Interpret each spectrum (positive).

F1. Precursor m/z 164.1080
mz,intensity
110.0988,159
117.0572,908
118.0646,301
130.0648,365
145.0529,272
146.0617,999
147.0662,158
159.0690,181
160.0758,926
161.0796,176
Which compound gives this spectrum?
Best ion formula, uncertain: C10H14NO+. This scan alone may not settle the call. Some main peaks are unassigned, so the spectrum may be mixed. Retention 3.1 min.

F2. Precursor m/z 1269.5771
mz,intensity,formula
156.9852,495,
158.9665,413,
328.9763,999,
455.8730,388,C4H3KNO22+
469.8540,487,C4HKNO23+
487.8699,512,C4H3KNO24+
541.7325,561,
602.7795,958,
639.7956,454,
942.5985,429,
What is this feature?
The ion is C59H94KN2O25+. This scan alone may not settle the call. Confidence 0.98. Retention 3.0 min.

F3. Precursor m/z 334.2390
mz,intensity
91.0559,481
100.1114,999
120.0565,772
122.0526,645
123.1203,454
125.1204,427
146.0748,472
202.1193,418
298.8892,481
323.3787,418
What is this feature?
Tentatively carbetapentane, CCN(CC)CCOCCOC(=O)C1(c2ccccc2)CCCC1 (C20H31NO3, [M+H]+). Some main peaks are unassigned, so the spectrum may be mixed. Retention 3.2 min.

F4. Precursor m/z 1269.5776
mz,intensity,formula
271.9534,221,C4H2NO13+
328.9778,999,
329.9857,174,
455.8803,680,C4H3KNO22+
469.8601,152,C4HKNO23+
483.8776,159,
487.8692,273,C4H3KNO24+
511.8962,209,
541.7231,485,
610.7858,761,
Annotation?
The ion is C59H94KN2O25+. This scan alone may not settle the call. Confidence 0.98. Retention 3.1 min.

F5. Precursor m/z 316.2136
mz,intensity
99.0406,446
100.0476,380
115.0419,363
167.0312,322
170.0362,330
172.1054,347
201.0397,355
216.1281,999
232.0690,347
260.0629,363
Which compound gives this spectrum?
Best ion formula, uncertain: C16H30NO5+. This scan alone may not settle the call. Some main peaks are unassigned, so the spectrum may be mixed. Retention 2.9 min.

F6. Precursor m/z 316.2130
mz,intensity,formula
102.0915,999,C5H12NO+
103.0943,170,
115.1039,170,
119.1598,206,
123.1164,778,C9H15+
126.0192,188,C5H4NO3+
141.1260,161,C9H17O+
154.0319,161,
171.1047,164,
316.2163,216,
What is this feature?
Best ion formula, uncertain: C16H30NO5+. This scan alone may not settle the call. Confidence 0.77. Retention 3.0 min.
Ranked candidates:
  0.10 COC(=O)CCC(=O)OCCN1C(C)(C)CC(O)CC1(C)C as [M+H]+
  0.05 CCC=CC[N+](C)(CCOC)CCOC(=O)CCC(=O)OC as [M]+
  0.03 COC(=O)CCC(=O)OCCN1C(C)(C)CCC(O)C1(C)C as [M+H]+
  0.82 not listed

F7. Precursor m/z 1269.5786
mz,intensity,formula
265.2753,156,
271.9601,270,
328.9788,999,
425.8546,219,
441.7977,199,
455.8776,267,C4H3KNO22+
456.9033,159,
541.7240,298,
610.7864,451,
1123.6312,156,
What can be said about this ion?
The ion is C59H94KN2O25+. This scan alone may not settle the call. Confidence 0.98. Retention 3.1 min.

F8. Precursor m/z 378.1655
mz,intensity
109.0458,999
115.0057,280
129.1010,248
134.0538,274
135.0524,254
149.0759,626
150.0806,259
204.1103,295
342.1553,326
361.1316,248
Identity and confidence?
Tentatively Reduced haloperidol, OC(CCCN1CCC(O)(c2ccc(Cl)cc2)CC1)c1ccc(F)cc1 (C21H25ClFNO2, [M+H]+). Some main peaks are unassigned, so the spectrum may be mixed. Retention 3.2 min.

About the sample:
Acquired on: maXis
Extract: methanol
Run type: standard
Dose: 10 µM
Study: NIH Pharmacologically Active Library
